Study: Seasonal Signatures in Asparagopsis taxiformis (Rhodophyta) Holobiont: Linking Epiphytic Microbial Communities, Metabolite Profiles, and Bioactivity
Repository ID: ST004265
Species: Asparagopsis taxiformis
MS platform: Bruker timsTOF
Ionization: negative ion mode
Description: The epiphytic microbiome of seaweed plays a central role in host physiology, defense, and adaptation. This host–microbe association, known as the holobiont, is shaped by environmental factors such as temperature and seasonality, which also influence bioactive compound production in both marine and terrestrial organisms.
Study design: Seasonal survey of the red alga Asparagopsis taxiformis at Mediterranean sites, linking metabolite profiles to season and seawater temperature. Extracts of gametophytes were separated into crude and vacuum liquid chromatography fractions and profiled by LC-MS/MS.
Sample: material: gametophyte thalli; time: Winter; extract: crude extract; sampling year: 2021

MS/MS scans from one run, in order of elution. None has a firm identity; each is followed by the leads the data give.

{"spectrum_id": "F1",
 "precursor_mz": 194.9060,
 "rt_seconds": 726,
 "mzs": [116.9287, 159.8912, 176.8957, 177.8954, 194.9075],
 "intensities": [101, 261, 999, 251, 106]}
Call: Reads as inorganic or metal-containing ion. Estimated probability 0.80.

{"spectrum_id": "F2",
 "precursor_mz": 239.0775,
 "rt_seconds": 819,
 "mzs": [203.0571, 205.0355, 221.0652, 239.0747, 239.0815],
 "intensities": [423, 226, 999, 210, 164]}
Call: Best ion formula, uncertain: C8H15O8-.

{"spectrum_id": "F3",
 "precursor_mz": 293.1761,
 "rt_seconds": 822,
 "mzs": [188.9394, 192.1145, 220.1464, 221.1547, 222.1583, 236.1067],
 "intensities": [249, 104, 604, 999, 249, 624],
 "annotation": ["", "", "C14H20O2-•", "C14H21O2-", "", ""]}
Call: [M-H]- of C17H26O4; a weak lead is CC(C)(C)C1=CC(O)(CCC(=O)O)C=C(C(C)(C)C)C1=O or something close to it. Estimated probability 0.51.
Candidates for C17H26O4 [M-H]-, with the chance of each: 0.33 CC(C)(C)C1=CC(O)(CCC(=O)O)C=C(C(C)(C)C)C1=O | 0.10 2-(3,5-ditert-butyl-4-hydroxyphenoxy)propanoic acid, CC(Oc1cc(C(C)(C)C)c(O)c(C(C)(C)C)c1)C(=O)O | 0.57 not listed

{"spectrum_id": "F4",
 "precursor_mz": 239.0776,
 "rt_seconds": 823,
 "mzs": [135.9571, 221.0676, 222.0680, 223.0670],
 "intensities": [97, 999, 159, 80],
 "annotation": ["", "C8H13O7-", "", ""]}
Call: C8H15O8-; most likely C8H16O8 as [M-H]-. No structure assigned. A better scan would help confirm this. Estimated probability 0.78.

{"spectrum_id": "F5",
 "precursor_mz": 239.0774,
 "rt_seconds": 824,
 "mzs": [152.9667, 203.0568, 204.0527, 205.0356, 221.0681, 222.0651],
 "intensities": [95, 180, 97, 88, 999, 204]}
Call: Ion formula C8H15O8-; adduct and structure open. A better scan would help confirm this.

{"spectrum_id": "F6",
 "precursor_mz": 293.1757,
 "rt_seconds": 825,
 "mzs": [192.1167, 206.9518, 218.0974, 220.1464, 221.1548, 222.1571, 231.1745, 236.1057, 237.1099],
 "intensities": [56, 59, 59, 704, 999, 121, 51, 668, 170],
 "annotation": ["", "", "", "C14H20O2-•", "C14H21O2-", "", "", "C13H16O4-•", ""]}
Call: [M-H]- of C17H26O4; a weak lead is CC(C)(C)C1=CC(O)(CCC(=O)O)C=C(C(C)(C)C)C1=O or something close to it. Estimated probability 0.51.
Candidates for C17H26O4 [M-H]-, with the chance of each: 0.34 CC(C)(C)C1=CC(O)(CCC(=O)O)C=C(C(C)(C)C)C1=O | 0.10 2-(3,5-ditert-butyl-4-hydroxyphenoxy)propanoic acid, CC(Oc1cc(C(C)(C)C)c(O)c(C(C)(C)C)c1)C(=O)O | 0.56 not listed

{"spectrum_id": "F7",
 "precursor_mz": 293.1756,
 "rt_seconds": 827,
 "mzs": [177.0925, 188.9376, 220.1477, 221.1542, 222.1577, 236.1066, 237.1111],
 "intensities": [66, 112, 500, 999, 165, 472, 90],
 "annotation": ["C11H13O2-", "", "C14H20O2-•", "C14H21O2-", "", "", ""]}
Call: [M-H]- of C17H26O4; a weak lead is CC(C)(C)C1=CC(O)(CCC(=O)O)C=C(C(C)(C)C)C1=O or something close to it. Estimated probability 0.51.
Candidates for C17H26O4 [M-H]-, with the chance of each: 0.33 CC(C)(C)C1=CC(O)(CCC(=O)O)C=C(C(C)(C)C)C1=O | 0.10 2-(3,5-ditert-butyl-4-hydroxyphenoxy)propanoic acid, CC(Oc1cc(C(C)(C)C)c(O)c(C(C)(C)C)c1)C(=O)O | 0.57 not listed
